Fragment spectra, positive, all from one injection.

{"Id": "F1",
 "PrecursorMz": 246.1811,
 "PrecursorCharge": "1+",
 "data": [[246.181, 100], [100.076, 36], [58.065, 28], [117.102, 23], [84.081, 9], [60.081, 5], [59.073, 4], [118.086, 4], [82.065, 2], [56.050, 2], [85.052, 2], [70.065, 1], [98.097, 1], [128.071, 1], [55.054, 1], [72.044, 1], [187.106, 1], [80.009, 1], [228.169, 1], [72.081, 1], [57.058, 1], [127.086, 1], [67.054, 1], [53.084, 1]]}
Peaks explained: 117.102 C5H13N2O+, 100.076 C5H10NO+, 58.065 C3H8N+. [M]+ of C11H24N3O3; best candidate, uncertain: C[N+](C)(C)CC(=O)NCCCCC(N)C(=O)O. Class: Carboxylic acids and derivatives. (p = 0.62). Retention 559 s. Energy setting: 57.
Candidates for C11H24N3O3 [M]+, with the chance of each: C[N+](C)(C)CC(=O)NCCCCC(N)C(=O)O: 0.62; C[N+](C)(C)CC(=O)NC(CCCCN)C(=O)O (in silico): 0.05; not listed: 0.33

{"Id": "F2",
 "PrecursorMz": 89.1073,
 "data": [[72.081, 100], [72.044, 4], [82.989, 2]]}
Neutral losses: NH3 to 72.081. Likely formula C4H12N2 ([M+H]+, ion C4H13N2+). Class: Organonitrogen compounds. (p = 0.80). Retention 559 s. Energy setting: 57.
Candidates for C4H12N2 [M+H]+, with the chance of each: Putrescine, NCCCCN: 0.11; 1,1-Dimethylethylenediamine, CN(C)CCN: 0.03; not listed: 0.86

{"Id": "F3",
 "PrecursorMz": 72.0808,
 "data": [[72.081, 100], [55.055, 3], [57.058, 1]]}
Neutral losses: NH3 to 55.055. Composition C4H10N+; not identified further. Possibly formed in the source. (p = 1.00). Retention 559 s. Energy setting: 57.

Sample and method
Organism or sample type: Homo sapiens; Rickettsia parkeri
Instrument: Thermo Q Exactive HF hybrid Orbitrap
Time: 4 days
Material: A549 cells
Strain: A549
Treatment: Rickettsia parkeri infection
Run details: genotype: Rickettsia parkeri & human
Data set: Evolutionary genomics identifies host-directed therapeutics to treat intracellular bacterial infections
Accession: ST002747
